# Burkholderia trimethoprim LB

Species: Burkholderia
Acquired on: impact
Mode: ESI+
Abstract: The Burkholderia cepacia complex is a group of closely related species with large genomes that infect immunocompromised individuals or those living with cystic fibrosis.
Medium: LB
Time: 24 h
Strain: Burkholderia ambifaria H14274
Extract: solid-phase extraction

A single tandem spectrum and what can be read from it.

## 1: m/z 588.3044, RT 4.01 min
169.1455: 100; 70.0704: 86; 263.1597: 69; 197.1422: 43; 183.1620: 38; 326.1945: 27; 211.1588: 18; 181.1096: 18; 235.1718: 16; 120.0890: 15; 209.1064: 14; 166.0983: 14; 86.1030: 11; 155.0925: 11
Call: Likely formula C29H41N5O8 ([M+H]+, ion C29H42N5O8+). This scan alone may not settle the call. (p = 0.78).
Annotated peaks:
- m/z 263.1597 C11H23N2O5+
- m/z 209.1064 C14H13N2+
- m/z 181.1096 C10H15NO2+•
- m/z 169.1455 C8H17N4+
- m/z 166.0983 C8H12N3O+
- m/z 155.0925 C6H11N4O+
Chance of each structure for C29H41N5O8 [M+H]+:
- CC(C)C(NC(=O)C1CCCN1)C(=O)NC(CCC(=O)O)C(=O)N1CCCC1C(=O)NC(Cc1ccccc1)C(=O)O (36%)
- other (64%)
